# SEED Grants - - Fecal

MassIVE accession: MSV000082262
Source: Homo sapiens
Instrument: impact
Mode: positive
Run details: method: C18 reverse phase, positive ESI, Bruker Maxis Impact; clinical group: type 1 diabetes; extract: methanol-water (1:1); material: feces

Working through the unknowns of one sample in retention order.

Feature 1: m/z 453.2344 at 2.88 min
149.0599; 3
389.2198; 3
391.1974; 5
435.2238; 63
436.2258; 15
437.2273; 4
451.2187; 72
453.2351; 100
Formula candidates: C21H33N4O7+ 0.24. Losses from the precursor: H2O to 435.2238.

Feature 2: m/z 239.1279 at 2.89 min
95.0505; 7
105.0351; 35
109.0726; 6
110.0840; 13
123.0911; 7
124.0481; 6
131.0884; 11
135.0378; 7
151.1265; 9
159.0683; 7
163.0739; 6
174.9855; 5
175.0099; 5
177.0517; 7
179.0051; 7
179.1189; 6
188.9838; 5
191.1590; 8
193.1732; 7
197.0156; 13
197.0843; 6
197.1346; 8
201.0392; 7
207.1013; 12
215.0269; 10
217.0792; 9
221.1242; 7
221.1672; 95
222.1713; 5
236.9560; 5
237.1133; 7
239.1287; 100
Losses from the precursor: CH4O to 207.1013, C5H7NO3 to 110.0840.

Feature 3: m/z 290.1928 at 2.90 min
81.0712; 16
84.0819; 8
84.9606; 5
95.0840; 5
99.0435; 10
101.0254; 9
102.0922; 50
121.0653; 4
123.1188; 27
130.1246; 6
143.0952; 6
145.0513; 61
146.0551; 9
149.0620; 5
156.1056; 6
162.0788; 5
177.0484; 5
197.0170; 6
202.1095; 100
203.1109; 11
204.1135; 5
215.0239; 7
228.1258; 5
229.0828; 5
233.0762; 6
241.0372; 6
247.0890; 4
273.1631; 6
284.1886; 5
Low-mass fragments fit 130.1246 C7H16NO+, 123.1188 C9H15+, 84.0819 C5H10N+, 81.0712 C6H9+.

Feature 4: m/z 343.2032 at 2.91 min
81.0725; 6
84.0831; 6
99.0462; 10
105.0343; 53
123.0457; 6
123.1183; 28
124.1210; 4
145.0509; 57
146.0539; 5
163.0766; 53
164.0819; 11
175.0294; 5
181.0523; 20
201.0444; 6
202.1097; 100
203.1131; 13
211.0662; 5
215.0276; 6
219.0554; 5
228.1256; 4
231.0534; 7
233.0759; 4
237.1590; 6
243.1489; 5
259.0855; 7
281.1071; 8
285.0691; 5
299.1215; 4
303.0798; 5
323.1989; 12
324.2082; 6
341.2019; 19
Formula candidates: C20H27N2O3+ 0.26. Losses from the precursor: HF to 323.1989. Low-mass fragments fit 123.1183 C9H15+.

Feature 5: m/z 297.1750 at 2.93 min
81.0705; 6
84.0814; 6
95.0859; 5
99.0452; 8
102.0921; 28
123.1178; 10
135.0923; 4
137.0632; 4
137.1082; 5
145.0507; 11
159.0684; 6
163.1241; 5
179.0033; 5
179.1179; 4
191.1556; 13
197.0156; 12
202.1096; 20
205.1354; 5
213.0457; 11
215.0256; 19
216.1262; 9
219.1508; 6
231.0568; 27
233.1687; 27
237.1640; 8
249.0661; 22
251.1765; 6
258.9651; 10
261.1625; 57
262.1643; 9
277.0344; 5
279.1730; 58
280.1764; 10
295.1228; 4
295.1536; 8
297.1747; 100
Low-mass fragments fit 137.1082 C8H13N2+, 123.1178 C9H15+, 84.0814 C5H10N+.

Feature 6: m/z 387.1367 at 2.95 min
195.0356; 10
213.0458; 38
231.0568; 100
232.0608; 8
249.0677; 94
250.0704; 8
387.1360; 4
Reads as metal adduct ion. Estimated probability 0.60.

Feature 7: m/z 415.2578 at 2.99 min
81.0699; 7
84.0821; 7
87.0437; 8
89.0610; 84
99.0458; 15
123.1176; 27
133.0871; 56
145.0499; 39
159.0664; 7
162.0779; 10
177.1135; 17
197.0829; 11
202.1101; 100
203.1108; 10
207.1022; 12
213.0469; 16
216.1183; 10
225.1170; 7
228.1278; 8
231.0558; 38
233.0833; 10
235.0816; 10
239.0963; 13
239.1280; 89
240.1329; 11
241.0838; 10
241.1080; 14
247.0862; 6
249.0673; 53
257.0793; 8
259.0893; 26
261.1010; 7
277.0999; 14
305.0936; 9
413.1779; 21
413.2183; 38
Tentative composition C18H39O10+. Some main peaks are unassigned, so the spectrum may be mixed.

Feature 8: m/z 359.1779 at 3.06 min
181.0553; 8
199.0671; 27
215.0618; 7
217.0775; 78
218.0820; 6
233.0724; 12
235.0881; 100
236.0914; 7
Formula candidates: C20H24FN2O3+ 0.19.
